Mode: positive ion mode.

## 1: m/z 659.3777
strong (>30%): 483.346 [C29H48NaO4+ (loss of C6H8O6)] 659.374 [C35H56NaO10+ precursor]
medium (5-30%): 484.346 487.277 347.235 [C23H32NaO+] 355.231 [C23H31O3+] 348.186 348.223
weak (<5%): 485.341 517.310 517.272 253.071 195.144 186.077 462.382 652.616 370.162 337.253 132.993 196.103 336.955 170.045 180.920 323.144 397.762 482.321 311.160 441.419 519.172 102.055 166.097 369.210
Annotation?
Ion C35H56NaO10+, likely [M+Na]+ of C35H56O10; structure open. This scan alone may not settle the call. Confidence 0.74. RT = 8.3 min

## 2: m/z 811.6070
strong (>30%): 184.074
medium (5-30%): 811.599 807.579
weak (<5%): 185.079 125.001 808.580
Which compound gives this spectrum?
Likely the lipid PC 38:4 (C46H84NO8P, [M+H]+). What was isolated is the M+1 isotope of that ion. Confidence 0.74. RT = 8.1 min

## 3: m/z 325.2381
strong (>30%): 293.211 [C18H29O3+ (loss of CH4O)] 325.234
medium (5-30%): 294.217 203.134 125.095 323.259 240.202 107.082 151.111 154.034 307.266 307.229 [C19H31O3+ (loss of H2O)] 78.002 135.113 133.081 139.079 99.078 175.029 306.257 309.217 102.096 283.267 311.144 291.229 121.061 153.020 281.125 220.219 263.191
weak (<5%): 188.092 263.224 139.119 308.259 295.218 93.071 [C7H9+] 155.086 [C12H11+ (loss of C7H22O4)]
What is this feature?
Ion formula probably C19H33O4+. Confidence 0.69. RT = 8.3 min

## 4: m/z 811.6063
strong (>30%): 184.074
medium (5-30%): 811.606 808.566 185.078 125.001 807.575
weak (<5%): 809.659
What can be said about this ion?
Likely the lipid PC 38:4 (C46H84NO8P, [M+H]+). What was isolated is the M+1 isotope of that ion. Confidence 0.90. RT = 8.1 min

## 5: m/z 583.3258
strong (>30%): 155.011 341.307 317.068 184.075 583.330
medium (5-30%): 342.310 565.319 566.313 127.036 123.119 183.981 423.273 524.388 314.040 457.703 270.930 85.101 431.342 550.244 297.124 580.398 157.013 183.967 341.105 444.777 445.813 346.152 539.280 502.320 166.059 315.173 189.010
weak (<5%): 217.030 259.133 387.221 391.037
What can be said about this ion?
Neutral losses: H2O to 565.319. By mass alone: 85.101 C6H13+. RT = 8.1 min

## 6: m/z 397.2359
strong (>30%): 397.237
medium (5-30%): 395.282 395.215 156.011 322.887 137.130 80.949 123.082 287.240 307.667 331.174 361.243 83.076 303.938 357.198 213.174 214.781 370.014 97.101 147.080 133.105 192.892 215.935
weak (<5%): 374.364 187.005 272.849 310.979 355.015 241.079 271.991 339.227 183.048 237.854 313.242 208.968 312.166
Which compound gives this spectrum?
By mass alone: 123.082 C8H11O+, 97.101 C7H13+. RT = 8.1 min

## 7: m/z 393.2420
strong (>30%): 155.012 [C3H8O5P+] 239.240 [C16H31O+ (loss of C3H7O5P)]
medium (5-30%): 95.086 [C7H11+] 180.961 85.104 380.777 98.989 123.118 [C9H15+] 371.262 109.101 [C8H13+] 83.088 112.987 220.970 322.859 372.453 149.006 317.234 243.993 302.164 380.227 165.166 [C12H21+] 327.696 391.289 361.134 373.298 124.122 193.046 80.950 175.137 226.104 319.190 351.161 243.090 124.997 224.922 240.241
Identity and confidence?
Ion formula probably C19H38O6P+. Confidence 0.66. RT = 8.1 min.
Structure candidates for C19H37O6P [M+H]+, most likely first: 0.39 CPA(16:0/0:0), CCCCCCCCCCCCCCCC(=O)OCC1COP(=O)(O)O1; 0.61 not listed

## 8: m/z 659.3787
strong (>30%): 659.379 [C35H56NaO10+ precursor] 483.346 [C29H48NaO4+ (loss of C6H8O6)]
medium (5-30%): 484.351 355.233 [C16H35O8+] 333.242 347.217 184.074 485.339 337.254
weak (<5%): 104.108 371.772 604.827 548.882 119.867 165.097 187.145 657.394 154.998 221.201 266.230 202.108 521.187 124.122 361.811 403.937 312.153 447.119 187.115 431.175 521.357 324.225 477.469 167.928 185.079 299.156 359.264
What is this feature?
Ion formula probably C35H56NaO10+. Confidence 0.55. RT = 8.3 min

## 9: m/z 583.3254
strong (>30%): 341.308 [C21H41O3+] 155.011 [C3H8O5P+] 421.266 583.319
medium (5-30%): 184.073 98.985 [H4O4P+] 342.319 95.086 [C7H11+] 109.099 581.430 465.245 535.204 580.407 97.103 123.118 [C9H15+] 81.070 [C6H9+] 520.279 267.263 399.663 433.781 581.368 265.100 [C14H18O3P+] 111.120 498.114 163.060 [C6H11O5+] 519.181 209.098 [C15H13O+] 317.064 104.107 326.764 269.140 [C14H21O5+] 520.168 303.299 447.273 526.280 548.328
What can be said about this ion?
A weak lead: LPI 18:0, C27H53O12P, [M+H-H2O]+. Confidence 0.58. RT = 8.1 min

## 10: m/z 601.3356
strong (>30%): 341.307 [C21H41O3+]
medium (5-30%): 342.311 583.326 [C27H52O11P+ (loss of H2O)] 155.012 [C3H8O5P+] 421.273 [C21H42O6P+ (loss of C6H12O6)] 565.318 [C27H50O10P+ (loss of 2 H2O)] 584.330
weak (<5%): 335.076
Annotation?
Likely the lipid LPI 18:0 (C27H53O12P, [M+H]+). Confidence 0.79. RT = 8.1 min

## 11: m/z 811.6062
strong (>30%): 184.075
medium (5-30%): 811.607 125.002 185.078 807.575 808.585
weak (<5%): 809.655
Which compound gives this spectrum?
Likely the lipid PC 38:4 (C46H84NO8P, [M+H]+). What was isolated is the M+1 isotope of that ion. Confidence 0.86. RT = 8.2 min

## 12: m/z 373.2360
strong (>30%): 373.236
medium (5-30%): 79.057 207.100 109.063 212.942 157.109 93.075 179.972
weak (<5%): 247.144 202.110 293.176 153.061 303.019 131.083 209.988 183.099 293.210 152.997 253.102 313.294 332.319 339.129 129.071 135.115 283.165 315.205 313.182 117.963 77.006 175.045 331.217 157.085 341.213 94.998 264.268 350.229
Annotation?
Ion formula probably C21H34NaO4+. This scan alone may not settle the call. RT = 8.1 min

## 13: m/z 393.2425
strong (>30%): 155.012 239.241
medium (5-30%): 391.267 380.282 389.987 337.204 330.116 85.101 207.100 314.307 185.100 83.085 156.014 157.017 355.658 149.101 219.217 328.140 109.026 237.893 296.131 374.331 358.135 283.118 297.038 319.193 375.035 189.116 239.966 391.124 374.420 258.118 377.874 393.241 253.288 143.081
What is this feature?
Ion formula probably C19H38O6P+. Some main peaks are unassigned, so the spectrum may be mixed. RT = 8.1 min

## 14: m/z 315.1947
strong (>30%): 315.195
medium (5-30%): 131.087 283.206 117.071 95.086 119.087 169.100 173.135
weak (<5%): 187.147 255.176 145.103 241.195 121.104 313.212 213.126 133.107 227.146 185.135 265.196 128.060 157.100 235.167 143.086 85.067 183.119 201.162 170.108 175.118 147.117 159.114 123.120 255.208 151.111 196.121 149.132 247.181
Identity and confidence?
Ion formula probably C20H27O3+. RT = 8.2 min

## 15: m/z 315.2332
strong (>30%): 315.232 [C21H31O2+ precursor] 283.208 [C20H27O+ (loss of CH4O)]
medium (5-30%): 131.085 [C10H11+ (loss of C11H20O2)] 159.119 [C12H15+ (loss of C9H16O2)] 117.072 181.103 161.097 [C11H13O+ (loss of C10H18O)] 241.195 [C18H25+ (loss of C3H6O2)] 145.104 95.085 [C7H11+] 265.199 171.116 93.070 [C7H9+] 109.103 [C8H13+] 149.096 [C10H13O+ (loss of C11H18O)] 132.093 97.067 173.134 [C13H17+ (loss of C8H14O2)] 161.130 169.105 147.121 85.064 [C5H9O+] 79.055 [C6H7+] 266.203 195.117 271.209 [C19H27O+ (loss of C2H4O)] 213.132 105.074 304.183 157.102 [C12H13+ (loss of C9H18O2)] 200.120 250.964 185.130 199.149 [C15H19+ (loss of C6H12O2)] 199.172 [C12H23O2+ (loss of C9H8)] 211.147
What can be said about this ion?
A weak lead: FA 20:5;O methyl ester, C21H32O3, [M+H-H2O]+. Confidence 0.55. RT = 8.3 min

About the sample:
Organism: Homo sapiens
Acquired on: maXis 4G
Study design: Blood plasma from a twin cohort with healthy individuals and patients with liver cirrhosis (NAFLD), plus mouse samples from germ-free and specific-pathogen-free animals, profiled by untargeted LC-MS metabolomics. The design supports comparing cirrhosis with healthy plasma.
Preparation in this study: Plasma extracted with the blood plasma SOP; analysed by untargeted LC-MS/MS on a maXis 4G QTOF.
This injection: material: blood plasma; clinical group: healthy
Dataset: Nobel twin study blood plasma
Accession: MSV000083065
